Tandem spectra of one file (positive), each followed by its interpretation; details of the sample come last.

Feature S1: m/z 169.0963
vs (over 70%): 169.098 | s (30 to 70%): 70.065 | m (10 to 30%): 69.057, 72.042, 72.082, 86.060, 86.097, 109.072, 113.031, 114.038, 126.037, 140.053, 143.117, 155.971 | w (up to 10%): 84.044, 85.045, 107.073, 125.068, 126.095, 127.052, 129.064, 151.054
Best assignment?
Ion C8H13N2O2+, likely [M+H]+ of C8H12N2O2; structure open. Observed at 0.7 min.

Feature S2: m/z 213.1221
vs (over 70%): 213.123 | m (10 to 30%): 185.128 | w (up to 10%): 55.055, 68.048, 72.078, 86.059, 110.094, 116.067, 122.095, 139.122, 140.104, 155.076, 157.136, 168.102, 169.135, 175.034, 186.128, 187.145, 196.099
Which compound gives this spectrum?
Ion formula probably C10H17N2O3+. Class: Carboxylic acids and derivatives. Observed at 0.7 min.
Peaks:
- 213.123: precursor
- 185.128: C9H17N2O2+
- 168.102: C9H14NO2+
- 139.122: C8H15N2+
- 122.095: C8H12N+
- 86.059: C4H8NO+
- 68.048: C4H6N+
- 55.055: C4H7+
Possible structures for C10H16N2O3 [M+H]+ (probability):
- staphyloamide B, CC(C)C1NC(=O)C2(O)CCCN2C1=O: 0.16
- CC(C)C1NC(=O)C2CC(O)CN2C1=O: 0.07
- CC(C)C1NC(=O)C2C(O)CCN2C1=O: 0.05
- other: 0.72

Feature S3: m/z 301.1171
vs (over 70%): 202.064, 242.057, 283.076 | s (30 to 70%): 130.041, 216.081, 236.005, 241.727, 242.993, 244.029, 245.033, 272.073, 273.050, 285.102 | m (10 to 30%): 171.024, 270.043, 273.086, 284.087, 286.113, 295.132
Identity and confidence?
Ion formula probably C16H17N2O4+. Observed at 0.9 min.

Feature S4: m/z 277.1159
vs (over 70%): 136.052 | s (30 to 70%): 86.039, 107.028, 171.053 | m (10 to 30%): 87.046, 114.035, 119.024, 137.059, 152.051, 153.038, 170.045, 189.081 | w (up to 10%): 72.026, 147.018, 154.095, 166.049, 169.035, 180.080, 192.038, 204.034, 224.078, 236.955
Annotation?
Ion C14H17N2O4+, likely [M+H]+ of C14H16N2O4; structure open. This scan alone may not settle the call. Observed at 0.8 min.
Peaks:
- 180.080: C13H10N+
- 170.045: C7H8NO4+
- 166.049: C8H8NO3+
- 137.059: C8H9O2+
Possible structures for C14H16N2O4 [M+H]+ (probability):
- cyclo(3-Hydroxy-Pro-Tyr), O=C1NC(Cc2ccc(O)cc2)C(=O)N2CC(O)CC12: 0.15
- other: 0.85

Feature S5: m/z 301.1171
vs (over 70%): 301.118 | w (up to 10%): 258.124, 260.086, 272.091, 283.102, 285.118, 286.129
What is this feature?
Ion formula probably C16H17N2O4+. This scan alone may not settle the call. Observed at 0.9 min.

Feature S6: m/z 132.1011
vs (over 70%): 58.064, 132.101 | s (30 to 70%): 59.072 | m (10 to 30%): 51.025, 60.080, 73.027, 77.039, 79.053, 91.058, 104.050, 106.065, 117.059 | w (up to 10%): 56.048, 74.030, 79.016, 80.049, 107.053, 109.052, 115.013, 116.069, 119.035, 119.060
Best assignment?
Ion C6H14NO2+, likely [M+H]+ of C6H13NO2; structure open. Observed at 0.7 min.
Peaks:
- 132.101: precursor
- 116.069: C5H10NO2+
- 80.049: C5H6N+
- 79.053: C6H7+
- 73.027: C3H5O2+
- 60.080: C3H10N+
- 58.064: C3H8N+
- 56.048: C3H6N+

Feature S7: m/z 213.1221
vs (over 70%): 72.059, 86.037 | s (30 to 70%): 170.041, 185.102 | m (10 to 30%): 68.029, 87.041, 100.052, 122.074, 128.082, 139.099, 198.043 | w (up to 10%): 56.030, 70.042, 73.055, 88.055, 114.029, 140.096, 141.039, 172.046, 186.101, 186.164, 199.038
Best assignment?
Composition C10H17N2O3+; not identified further. This scan alone may not settle the call. Much of the strong signal is not assigned to this ion. Observed at 0.7 min.

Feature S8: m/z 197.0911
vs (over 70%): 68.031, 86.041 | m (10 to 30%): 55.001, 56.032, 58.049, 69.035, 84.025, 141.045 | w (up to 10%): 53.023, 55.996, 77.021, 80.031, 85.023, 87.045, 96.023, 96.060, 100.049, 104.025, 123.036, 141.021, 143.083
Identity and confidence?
Ion formula probably C9H13N2O3+. This scan alone may not settle the call. Much of the strong signal is not assigned to this ion. Observed at 0.8 min.

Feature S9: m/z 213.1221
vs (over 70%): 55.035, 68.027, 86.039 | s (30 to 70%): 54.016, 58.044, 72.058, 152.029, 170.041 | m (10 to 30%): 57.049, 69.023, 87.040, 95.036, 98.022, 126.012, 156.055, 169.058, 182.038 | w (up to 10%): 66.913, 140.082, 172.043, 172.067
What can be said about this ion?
Ion formula probably C10H17N2O3+. This scan alone may not settle the call. Much of the strong signal is not assigned to this ion. Observed at 0.8 min.

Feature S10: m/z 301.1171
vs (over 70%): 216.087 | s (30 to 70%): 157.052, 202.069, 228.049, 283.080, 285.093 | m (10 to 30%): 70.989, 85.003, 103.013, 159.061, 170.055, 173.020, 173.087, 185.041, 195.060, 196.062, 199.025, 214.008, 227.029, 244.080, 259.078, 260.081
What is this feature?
Ion formula probably C16H17N2O4+. This scan alone may not settle the call. Observed at 0.9 min.

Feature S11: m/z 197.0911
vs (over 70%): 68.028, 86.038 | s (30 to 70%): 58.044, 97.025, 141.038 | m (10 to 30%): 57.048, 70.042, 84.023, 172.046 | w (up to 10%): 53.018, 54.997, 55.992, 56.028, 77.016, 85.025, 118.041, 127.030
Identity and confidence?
Ion formula probably C9H13N2O3+. This scan alone may not settle the call. Much of the strong signal is not assigned to this ion. Observed at 0.9 min.

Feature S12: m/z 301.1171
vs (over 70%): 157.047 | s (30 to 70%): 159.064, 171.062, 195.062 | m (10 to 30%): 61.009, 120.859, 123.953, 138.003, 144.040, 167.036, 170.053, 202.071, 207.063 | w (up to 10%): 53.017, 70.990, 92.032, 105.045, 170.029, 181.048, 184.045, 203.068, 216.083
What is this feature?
Ion formula probably C16H17N2O4+. This scan alone may not settle the call. Observed at 0.9 min.
Peaks:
- 207.063: C11H11O4+
- 203.068: C12H11O3+
- 181.048: C9H9O4+
- 159.064: C7H11O4+
- 157.047: C7H9O4+
- 105.045: C6H5N2+

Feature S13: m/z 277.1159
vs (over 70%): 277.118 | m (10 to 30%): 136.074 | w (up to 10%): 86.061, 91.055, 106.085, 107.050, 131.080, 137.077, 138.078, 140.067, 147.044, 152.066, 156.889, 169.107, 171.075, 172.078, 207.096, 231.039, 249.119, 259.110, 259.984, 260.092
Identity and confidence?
Tentatively cyclo(3-Hydroxy-Pro-Tyr), O=C1NC(Cc2ccc(O)cc2)C(=O)N2CC(O)CC12 or a related isomer (C14H16N2O4, [M+H]+). Observed at 0.7 min.
Peaks:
- 277.118: precursor
- 260.092: C14H14NO4+
- 171.075: C7H11N2O3+
- 147.044: C9H7O2+
- 136.074: C8H10NO+
- 131.080: C5H11N2O2+
- 107.050: C7H7O+
- 106.085: C4H12NO2+
- 91.055: C7H7+
- 86.061: C4H8NO+
Possible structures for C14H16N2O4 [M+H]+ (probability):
- cyclo(3-Hydroxy-Pro-Tyr), O=C1NC(Cc2ccc(O)cc2)C(=O)N2CC(O)CC12: 0.64
- other: 0.36

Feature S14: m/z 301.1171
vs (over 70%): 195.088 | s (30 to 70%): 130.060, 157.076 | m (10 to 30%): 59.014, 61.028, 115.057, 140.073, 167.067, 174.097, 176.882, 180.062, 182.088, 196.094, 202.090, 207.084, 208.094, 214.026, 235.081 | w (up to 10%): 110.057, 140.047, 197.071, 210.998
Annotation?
Ion C16H17N2O4+, likely [M+H]+ of C16H16N2O4; structure open. Observed at 0.9 min.
Peaks:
- 197.071: C12H9N2O+
- 157.076: C10H9N2+
- 61.028: C2H5O2+
- 59.014: C2H3O2+
Possible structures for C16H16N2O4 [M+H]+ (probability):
- Pyridindolol K2, CC(=O)OCc1cc2c([nH]c3ccccc32)c(C(O)CO)n1: 0.15
- CC(=O)OCc1cc(C=C(C)C(=O)O)nn1-c1ccccc1: 0.08
- other: 0.77

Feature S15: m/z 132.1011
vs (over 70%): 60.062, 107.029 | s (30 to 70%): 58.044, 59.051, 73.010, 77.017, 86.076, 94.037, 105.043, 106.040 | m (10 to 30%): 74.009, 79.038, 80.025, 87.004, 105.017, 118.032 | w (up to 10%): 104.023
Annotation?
Ion formula probably C6H14NO2+. Observed at 0.8 min.

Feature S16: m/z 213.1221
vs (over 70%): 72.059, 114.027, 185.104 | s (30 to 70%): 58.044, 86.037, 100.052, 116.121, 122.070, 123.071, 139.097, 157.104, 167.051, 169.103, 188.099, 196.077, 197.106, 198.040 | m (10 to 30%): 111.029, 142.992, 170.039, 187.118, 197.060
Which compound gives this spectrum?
Composition C10H17N2O3+; not identified further. This scan alone may not settle the call. Observed at 0.7 min.

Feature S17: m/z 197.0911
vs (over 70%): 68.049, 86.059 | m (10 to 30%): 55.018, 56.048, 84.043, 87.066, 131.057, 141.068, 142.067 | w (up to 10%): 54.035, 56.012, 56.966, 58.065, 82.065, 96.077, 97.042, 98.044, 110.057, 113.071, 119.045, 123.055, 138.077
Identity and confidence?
Ion C9H13N2O3+, likely [M+H]+ of C9H12N2O3; structure open. Observed at 0.7 min.
Peaks:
- 123.055: C6H7N2O+
- 119.045: C3H7N2O3+
- 113.071: C5H9N2O+
- 86.059: C4H8NO+
- 84.043: C4H6NO+
- 82.065: C5H8N+
- 68.049: C4H6N+
- 58.065: C3H8N+
- 56.048: C3H6N+
- 55.018: C3H3O+
Possible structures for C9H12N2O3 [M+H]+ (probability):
- C=CCN1C(=O)N2CCCC2(O)C1=O: 0.04
- C=CCN1C(=O)C2CC(O)CN2C1=O (in silico): 0.03
- C=CC1NC(=O)C2CC(O)CN2C1=O (in silico): 0.03
- O=C1C2CC(O)CN2C(=O)N1C1CC1 (in silico): 0.03
- other: 0.87

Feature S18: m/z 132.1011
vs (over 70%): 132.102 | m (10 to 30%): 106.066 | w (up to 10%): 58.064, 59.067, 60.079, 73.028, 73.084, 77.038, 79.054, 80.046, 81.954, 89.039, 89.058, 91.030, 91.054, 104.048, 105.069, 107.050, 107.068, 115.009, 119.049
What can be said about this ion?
Ion C6H14NO2+, likely [M+H]+ of C6H13NO2; structure open. Observed at 0.7 min.

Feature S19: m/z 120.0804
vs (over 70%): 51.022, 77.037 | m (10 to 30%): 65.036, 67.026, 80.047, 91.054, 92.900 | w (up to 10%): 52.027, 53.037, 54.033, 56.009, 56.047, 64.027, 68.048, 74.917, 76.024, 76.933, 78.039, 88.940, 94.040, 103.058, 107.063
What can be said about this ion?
Composition C8H10N+; not identified further. This scan alone may not settle the call. Observed at 0.9 min.
Peaks:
- 91.054: C7H7+
- 77.037: C6H5+
- 68.048: C4H6N+
- 54.033: C3H4N+
- 53.037: C4H5+
- 51.022: C4H3+

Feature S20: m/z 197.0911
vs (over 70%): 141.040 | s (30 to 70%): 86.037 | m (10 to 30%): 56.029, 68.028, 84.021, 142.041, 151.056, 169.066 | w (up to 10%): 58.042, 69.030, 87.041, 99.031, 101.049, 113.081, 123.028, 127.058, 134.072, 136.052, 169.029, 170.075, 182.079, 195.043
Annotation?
Ion formula probably C9H13N2O3+. This scan alone may not settle the call. Observed at 0.8 min.

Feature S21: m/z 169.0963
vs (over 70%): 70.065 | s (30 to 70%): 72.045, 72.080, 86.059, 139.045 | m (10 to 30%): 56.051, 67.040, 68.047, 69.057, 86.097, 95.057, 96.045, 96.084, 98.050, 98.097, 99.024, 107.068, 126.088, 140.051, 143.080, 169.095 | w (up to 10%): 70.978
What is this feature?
Ion C8H13N2O2+, likely [M+H]+ of C8H12N2O2; structure open. Observed at 0.7 min.
Peaks:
- 169.095: precursor
- 143.080: C6H11N2O2+
- 98.097: C6H12N+
- 96.045: C5H6NO+
- 86.097: C5H12N+
- 86.059: C4H8NO+
- 72.080: C4H10N+
- 72.045: C3H6NO+
- 70.065: C4H8N+
- 56.051: C3H6N+
Possible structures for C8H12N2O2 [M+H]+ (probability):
- Cyclo(-Ala-Pro), CC1N=C(O)C2CCCN2C1=O: 0.08
- 3-amino-1-prop-2-ynoxypiperidin-2-one, C#CCON1CCCC(N)C1=O: 0.06
- other: 0.86

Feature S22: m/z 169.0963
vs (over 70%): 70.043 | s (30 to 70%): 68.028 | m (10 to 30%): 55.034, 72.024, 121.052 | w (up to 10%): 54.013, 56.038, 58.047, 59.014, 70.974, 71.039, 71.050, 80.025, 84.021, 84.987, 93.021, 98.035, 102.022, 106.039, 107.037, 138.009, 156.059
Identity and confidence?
Ion formula probably C8H13N2O2+. This scan alone may not settle the call. Much of the strong signal is not assigned to this ion. Observed at 0.7 min.

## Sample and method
Organism or sample type: Antarctic bacteria
Mass spectrometer: Agilent QTOF
Study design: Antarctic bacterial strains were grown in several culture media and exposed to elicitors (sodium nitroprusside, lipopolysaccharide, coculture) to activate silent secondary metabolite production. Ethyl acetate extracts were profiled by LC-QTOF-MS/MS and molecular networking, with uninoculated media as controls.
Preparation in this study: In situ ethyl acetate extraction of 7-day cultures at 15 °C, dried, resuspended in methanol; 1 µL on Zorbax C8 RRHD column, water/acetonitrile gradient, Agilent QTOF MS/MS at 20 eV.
Treatment: sodium nitroprusside (SNP)
Project: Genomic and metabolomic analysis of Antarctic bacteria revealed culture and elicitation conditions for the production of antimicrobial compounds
